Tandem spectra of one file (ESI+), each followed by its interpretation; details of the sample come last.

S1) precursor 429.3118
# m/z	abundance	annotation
386.262	67
385.257	235
384.253	968	C24H34NO3+
311.162	77
283.169	174	C19H23O2+
187.075	68	C12H11O2+
175.076	59
173.061	60
161.059	142	C10H9O2+
157.064	59	C11H9O+
149.058	59
136.045	101
135.044	999
131.050	79	C9H7O+
Annotation: Ion formula probably C26H41N2O3+. Estimated probability 0.54. Eluted at 8.0 min.

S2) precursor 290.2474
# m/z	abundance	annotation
290.247	999	C19H32NO+ (precursor)
288.160	110
164.107	63	C10H14NO+
152.105	73
140.107	88	C8H14NO+
138.090	178	C8H12NO+
135.117	71	C10H15+
135.044	437
112.075	306	C6H10NO+
107.085	60	C8H11+
107.049	82	C7H7O+
93.069	59	C7H9+
86.096	73	C5H12N+
79.055	79	C6H7+
Annotation: The ion is C19H32NO+. Estimated probability 0.96. Eluted at 8.2 min.

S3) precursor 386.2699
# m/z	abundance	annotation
384.280	97
384.259	87
313.178	107	C20H25O3+
185.065	50
161.057	72
145.067	58
136.047	176
135.043	999
135.014	48
131.050	67	C9H7O+
Annotation: Ion formula probably C24H36NO3+. This scan alone may not settle the call. Estimated probability 0.70. Eluted at 8.2 min.

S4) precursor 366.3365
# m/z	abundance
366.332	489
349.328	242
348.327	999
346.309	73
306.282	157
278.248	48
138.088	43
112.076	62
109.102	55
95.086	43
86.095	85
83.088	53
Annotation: The ion is C23H44NO2+. Eluted at 8.2 min.

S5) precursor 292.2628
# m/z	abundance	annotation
292.262	204	C19H34NO+ (precursor)
290.246	999
180.138	61	C11H18NO+
179.130	496	C11H17NO+•
178.123	117	C11H16NO+
165.111	67
164.106	348	C10H14NO+
151.095	80
150.090	99	C9H12NO+
138.091	353	C8H12NO+
113.080	109
112.075	769	C6H10NO+
86.097	109
84.081	107	C5H10N+
Annotation: Ion C19H34NO+, likely [M+H]+ of C19H33NO; structure open. Estimated probability 0.95. Eluted at 8.2 min.

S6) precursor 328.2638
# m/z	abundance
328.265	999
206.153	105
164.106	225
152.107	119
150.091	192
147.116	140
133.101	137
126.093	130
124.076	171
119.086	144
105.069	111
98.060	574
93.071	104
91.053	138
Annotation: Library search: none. Formula candidates: C22H34NO+, score 0.82. If C22H34NO+: fragment formulas: 206.153 C13H20NO+, 164.106 C10H14NO+, 152.107 C9H14NO+, 150.091 C9H12NO+, 147.116 C11H15+, 133.101 C10H13+, 124.076 C7H10NO+, 119.086 C9H11+, 105.069 C8H9+, 98.060 C5H8NO+, 91.053 C7H7+. Eluted at 8.2 min.

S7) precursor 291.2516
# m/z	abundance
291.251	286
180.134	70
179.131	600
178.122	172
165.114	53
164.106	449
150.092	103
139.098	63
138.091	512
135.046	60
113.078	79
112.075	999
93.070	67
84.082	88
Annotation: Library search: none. Formula: undetermined. Eluted at 8.3 min.

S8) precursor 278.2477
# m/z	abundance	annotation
278.248	999	C18H32NO+ (precursor)
250.253	40	C17H32N+
224.202	49
207.173	39	C14H23O+
152.108	54
150.090	32	C9H12NO+
126.091	25	C7H12NO+
124.076	88	C7H10NO+
110.096	29	C7H12N+
109.102	29
98.060	163	C5H8NO+
95.086	41	C7H11+
95.049	25	C6H7O+
81.034	69	C5H5O+
Annotation: Tentatively the lipid FA 14:2 amide of pyrrolidine (C18H31NO, [M+H]+). Estimated probability 0.56. Eluted at 8.3 min.

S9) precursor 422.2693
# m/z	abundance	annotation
422.269	346	C27H36NO3+ (precursor)
309.186	99
287.146	160
286.144	879	C17H20NO3+
274.217	260	C18H28NO+
227.107	116	C15H15O2+
225.091	83	C15H13O2+
201.055	566	C12H9O3+
161.132	180	C12H17+
161.059	109	C10H9O2+
140.106	285	C8H14NO+
135.043	418
112.076	999	C6H10NO+
86.097	106	C5H12N+
Annotation: Ion formula probably C27H36NO3+. Estimated probability 0.59. Eluted at 8.4 min.

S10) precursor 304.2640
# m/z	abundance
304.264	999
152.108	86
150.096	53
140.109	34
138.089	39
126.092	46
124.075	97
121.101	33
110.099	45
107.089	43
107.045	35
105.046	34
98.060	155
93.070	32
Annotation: Ion formula probably C20H34NO+. This scan alone may not settle the call. Eluted at 8.4 min.

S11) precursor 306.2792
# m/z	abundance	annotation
306.279	999	C20H36NO+ (precursor)
304.265	158
180.139	62
154.122	144	C9H16NO+
135.115	68
126.091	100	C7H12NO+
121.101	134	C9H13+
109.100	98	C8H13+
107.085	79	C8H11+
98.060	84	C5H8NO+
95.086	93	C7H11+
93.070	79	C7H9+
81.071	127	C6H9+
79.055	88
Annotation: The ion is C20H36NO+. Estimated probability 1.00. Eluted at 8.5 min.

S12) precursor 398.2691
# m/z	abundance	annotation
398.269	921	C25H36NO3+ (precursor)
313.179	112	C20H25O3+
276.232	87	C18H30NO+
161.059	100	C10H9O2+
136.046	78
135.044	999
131.047	72
112.075	104	C6H10NO+
98.097	134	C6H12N+
86.098	66
Annotation: Tentatively O=C(C=CCCCCCCCCC=Cc1ccc2c(c1)OCO2)N1CCCCC1 or a related isomer (C25H35NO3, [M+H]+). Class: Benzodioxoles. Estimated probability 0.56. Eluted at 8.5 min.
Ranked candidates for C25H35NO3 [M+H]+: 0.56 O=C(C=CCCCCCCCCC=Cc1ccc2c(c1)OCO2)N1CCCCC1; 0.44 not listed

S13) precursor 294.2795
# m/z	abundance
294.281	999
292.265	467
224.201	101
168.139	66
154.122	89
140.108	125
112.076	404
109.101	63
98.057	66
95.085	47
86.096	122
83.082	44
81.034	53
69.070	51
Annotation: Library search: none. Formula: undetermined. Fragments with one fitting formula: 154.122 C9H16NO+, 112.076 C6H10NO+, 109.101 C8H13+, 95.085 C7H11+, 86.096 C5H12N+, 69.070 C5H9+. Eluted at 8.6 min.

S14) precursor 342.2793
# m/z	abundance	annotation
342.279	999	C23H36NO+ (precursor)
150.129	103
147.116	121	C11H15+
140.105	117
138.090	219	C8H12NO+
135.043	135
133.101	117	C10H13+
131.085	114	C10H11+
119.086	201	C9H11+
112.075	497	C6H10NO+
107.084	111	C8H11+
105.071	105	C8H9+
95.085	141	C7H11+
91.054	132	C7H7+
Annotation: Ion formula probably C23H36NO+. Another ion of the same compound would help confirm this. Estimated probability 0.66. Eluted at 8.6 min.

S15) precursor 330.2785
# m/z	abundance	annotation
330.279	999	C22H36NO+ (precursor)
206.154	40	C13H20NO+
178.120	41
164.107	46	C10H14NO+
152.107	50	C9H14NO+
138.089	42
133.101	54	C10H13+
126.091	81	C7H12NO+
124.074	58
121.099	67
119.086	45	C9H11+
107.086	50	C8H11+
98.060	166	C5H8NO+
91.054	44	C7H7+
Annotation: Tentatively the lipid FA 18:4 amide of pyrrolidine (C22H35NO, [M+H]+). Estimated probability 0.80. Eluted at 8.6 min.

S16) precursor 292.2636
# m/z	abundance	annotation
292.263	999	C19H34NO+ (precursor)
264.270	42
207.174	36	C14H23O+
189.163	15	C14H21+
166.123	28	C10H16NO+
152.107	24	C9H14NO+
138.091	56	C8H12NO+
124.112	24	C8H14N+
112.076	110	C6H10NO+
95.085	21	C7H11+
95.050	25	C6H7O+
86.096	32	C5H12N+
84.081	15	C5H10N+
81.034	56	C5H5O+
Annotation: Probably FA 14:2 amide of piperidine, C19H33NO, as [M+H]+. Estimated probability 0.72. Eluted at 8.7 min.

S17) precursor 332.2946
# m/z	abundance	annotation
332.294	729	C22H38NO+ (precursor)
330.280	999
152.108	223	C9H14NO+
128.106	178	C7H14NO+
124.076	224	C7H10NO+
121.101	427	C9H13+
119.086	279	C9H11+
107.085	320	C8H11+
98.061	458	C5H8NO+
95.085	256	C7H11+
93.070	253	C7H9+
91.055	208	C7H7+
81.070	186	C6H9+
79.054	174	C6H7+
Annotation: Ion C22H38NO+, likely [M+H]+ of C22H37NO; structure open. Estimated probability 0.77. Eluted at 8.7 min.

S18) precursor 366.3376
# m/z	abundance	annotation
366.336	117	C23H44NO2+ (precursor)
349.329	161
348.326	999	C23H42NO+
320.331	56	C22H42N+
112.075	69	C6H10NO+
Annotation: Probably FA 18:1;O amide of piperidine, C23H43NO2, as [M+H]+. Estimated probability 0.78. Eluted at 8.8 min.

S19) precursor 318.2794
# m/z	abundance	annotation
318.279	999	C21H36NO+ (precursor)
192.131	33
140.105	63
138.090	68	C8H12NO+
135.044	60
121.100	51	C9H13+
112.075	207	C6H10NO+
109.099	49
107.087	80
107.049	40	C7H7O+
93.070	51	C7H9+
86.094	52
81.070	45	C6H9+
79.053	42
Annotation: Ion formula probably C21H36NO+. Estimated probability 0.82. Eluted at 8.8 min.

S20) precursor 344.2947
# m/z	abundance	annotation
344.296	999	C23H38NO+ (precursor)
192.139	39	C12H18NO+
178.123	38	C11H16NO+
152.109	38
140.106	77	C8H14NO+
138.090	87	C8H12NO+
133.101	36	C10H13+
121.100	40	C9H13+
119.085	65	C9H11+
112.076	234	C6H10NO+
107.085	33	C8H11+
91.054	33	C7H7+
86.097	49
84.082	34
Annotation: Tentatively the lipid FA 18:4 amide of piperidine (C23H37NO, [M+H]+). Estimated probability 0.66. Eluted at 9.0 min.

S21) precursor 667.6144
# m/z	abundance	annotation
335.314	251
334.310	999	C22H40NO+
333.298	143
332.295	589	C22H38NO+
Annotation: Tentatively the lipid FA 18:3 amide of isobutylamine (C22H39NO, [2M+H]+). Another ion of the same compound would help confirm this. Estimated probability 0.51. Eluted at 9.1 min.

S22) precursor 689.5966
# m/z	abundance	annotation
357.294	225
356.294	833	C24H38NO+
355.281	306
354.276	999	C22H37NNaO+
203.054	53
Annotation: Tentatively the lipid FA 18:3 amide of isobutylamine (C22H39NO, [2M+Na]+). Another ion of the same compound would help confirm this. Estimated probability 0.62. Eluted at 9.1 min.

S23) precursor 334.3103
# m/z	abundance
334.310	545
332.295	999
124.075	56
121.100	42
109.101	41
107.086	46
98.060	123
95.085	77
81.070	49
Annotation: The ion is C22H40NO+. Eluted at 9.1 min.

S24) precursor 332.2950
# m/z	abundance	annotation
332.295	999	C22H38NO+ (precursor)
154.121	40
152.107	58	C9H14NO+
126.091	62	C7H12NO+
124.074	66	C7H10NO+
121.101	53	C9H13+
109.101	39	C8H13+
107.086	51	C8H11+
107.049	36	C7H7O+
98.060	153	C5H8NO+
95.085	58	C7H11+
93.070	43	C7H9+
81.070	36	C6H9+
81.033	36	C5H5O+
Annotation: Probably FA 18:3 amide of pyrrolidine, C22H37NO, as [M+H]+. Estimated probability 0.73. Eluted at 9.1 min.

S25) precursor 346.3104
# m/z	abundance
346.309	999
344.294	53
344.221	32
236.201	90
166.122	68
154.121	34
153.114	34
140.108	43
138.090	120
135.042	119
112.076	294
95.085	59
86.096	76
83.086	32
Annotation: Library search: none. Formula: undetermined. Fragments with one fitting formula: 95.085 C7H11+, 86.096 C5H12N+. Eluted at 9.2 min.

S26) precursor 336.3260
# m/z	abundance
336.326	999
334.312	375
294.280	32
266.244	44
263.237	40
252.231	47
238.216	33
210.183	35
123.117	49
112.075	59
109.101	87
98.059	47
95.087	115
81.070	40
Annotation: The ion is C22H42NO+. This scan alone may not settle the call. Eluted at 9.3 min.

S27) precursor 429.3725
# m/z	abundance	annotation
429.370	127	C29H49O2+ (precursor)
219.139	119
205.122	102	C13H17O2+
191.108	172
177.092	154
175.113	53
166.093	93
165.090	999	C10H13O2+
164.111	55
164.080	104
163.112	77	C11H15O+
149.096	135	C10H13O+
Annotation: Ion C29H49O2+, likely [M+H]+ of C29H48O2; structure open. Class: Prenol lipids. This scan alone may not settle the call. Estimated probability 0.79. Eluted at 9.3 min.
Ranked candidates for C29H48O2 [M+H]+: 0.17 Cc1c(C)c2c(c(C)c1O)CCC(C)(C=CCC(C)CCCC(C)CCCC(C)C)O2; 0.05 Cc1c(C)c2c(c(C)c1O)CCC(C)(CCCC(C)CCCC(C)CCC1CC1C)O2; 0.04 C=C(C)C(CCC(C)CCCC(C)C)CCC1(C)CCc2c(C)c(O)c(C)c(C)c2O1; 0.03 CCCCCCCCCCCCCC=CCC1(C)CCc2c(C)c(O)c(C)c(C)c2O1; 0.71 not listed

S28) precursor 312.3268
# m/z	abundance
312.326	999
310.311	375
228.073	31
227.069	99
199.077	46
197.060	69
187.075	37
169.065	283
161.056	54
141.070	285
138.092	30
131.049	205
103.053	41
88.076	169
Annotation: Ion formula probably C20H42NO+. Eluted at 9.4 min.

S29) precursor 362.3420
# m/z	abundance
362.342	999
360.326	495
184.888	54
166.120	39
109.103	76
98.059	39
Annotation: Ion formula probably C24H44NO+. Eluted at 9.7 min.

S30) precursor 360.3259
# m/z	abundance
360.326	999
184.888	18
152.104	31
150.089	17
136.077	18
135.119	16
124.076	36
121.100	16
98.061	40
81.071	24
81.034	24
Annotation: Ion formula probably C24H42NO+. Another ion of the same compound would help confirm this. Eluted at 9.7 min.

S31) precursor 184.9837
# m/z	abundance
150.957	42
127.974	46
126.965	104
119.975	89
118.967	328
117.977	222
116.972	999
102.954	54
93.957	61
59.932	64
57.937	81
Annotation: Likely inorganic or metal-containing ion. Estimated probability 0.80. Eluted at 12.3 min.

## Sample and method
Source given for the study: food metagenome
Mass spectrometer: maXis
Setting: solid material, frozen
Method: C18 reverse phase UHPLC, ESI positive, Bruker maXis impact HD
Extract: ethanol-water (19:1)
Material: Black_pepper_dried
Food category: food_source_plant
Data set: GFOP - Food - Beverage - Data set 1
MassIVE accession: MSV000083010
